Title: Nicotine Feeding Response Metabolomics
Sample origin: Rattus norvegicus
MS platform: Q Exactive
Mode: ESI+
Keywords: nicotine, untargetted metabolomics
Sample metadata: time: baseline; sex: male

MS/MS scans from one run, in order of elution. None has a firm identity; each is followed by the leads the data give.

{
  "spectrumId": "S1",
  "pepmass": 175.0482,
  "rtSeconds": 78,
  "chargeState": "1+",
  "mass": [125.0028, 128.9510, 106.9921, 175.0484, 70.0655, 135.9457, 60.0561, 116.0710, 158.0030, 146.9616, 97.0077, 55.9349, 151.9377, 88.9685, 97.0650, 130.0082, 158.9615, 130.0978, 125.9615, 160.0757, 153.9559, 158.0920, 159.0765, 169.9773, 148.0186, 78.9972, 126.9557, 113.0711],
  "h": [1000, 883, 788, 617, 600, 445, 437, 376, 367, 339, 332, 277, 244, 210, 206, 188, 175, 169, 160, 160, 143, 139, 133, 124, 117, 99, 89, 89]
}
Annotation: Ion formula C7H8N2NaO2+; adduct and structure open. This ion alone may not settle the call. Much of the strong signal is not assigned to this ion.

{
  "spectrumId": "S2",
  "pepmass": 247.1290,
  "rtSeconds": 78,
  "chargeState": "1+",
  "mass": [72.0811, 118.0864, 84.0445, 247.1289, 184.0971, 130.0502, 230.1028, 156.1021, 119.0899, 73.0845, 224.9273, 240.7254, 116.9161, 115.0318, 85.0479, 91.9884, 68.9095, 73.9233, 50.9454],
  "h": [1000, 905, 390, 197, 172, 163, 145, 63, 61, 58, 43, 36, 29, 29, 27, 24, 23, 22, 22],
  "ann": ["C4H10N+ valine immonium", "C5H12NO2+ (piece *NC(C(=O)O)C(C)C)", "C4H6NO+ loss of C6H13NO4", "C10H19N2O5+ precursor", "C9H14NO3+ loss of CH5NO2", "C5H8NO3+ (piece *C(=O)CCC(N)C(=O)O)", "C10H16NO5+ loss of NH3", "C8H14NO2+ loss of C2H5NO3", "", "", "", "", "", "", "", "", "", "", ""]
}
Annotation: Likely gamma-glutamylvaline, CC(C)C(NC(=O)CCC(N)C(=O)O)C(=O)O (C10H18N2O5, [M+H]+). Class: Carboxylic acids and derivatives.
Chance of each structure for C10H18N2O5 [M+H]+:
  0.70 gamma-glutamylvaline, CC(C)C(NC(=O)CCC(N)C(=O)O)C(=O)O
  0.04 2-amino-5-[[(1S)-1-carboxybutyl]amino]-5-oxopentanoic acid, CCCC(NC(=O)CCC(N)C(=O)O)C(=O)O
  0.26 something else

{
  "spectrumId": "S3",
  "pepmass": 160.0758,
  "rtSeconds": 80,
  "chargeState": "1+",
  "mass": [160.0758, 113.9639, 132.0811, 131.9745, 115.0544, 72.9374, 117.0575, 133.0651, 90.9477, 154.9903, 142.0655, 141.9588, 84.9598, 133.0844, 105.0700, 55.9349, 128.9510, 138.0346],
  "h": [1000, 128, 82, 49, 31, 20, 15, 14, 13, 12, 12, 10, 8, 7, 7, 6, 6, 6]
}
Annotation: Ion formula C10H10NO+; adduct and structure open.
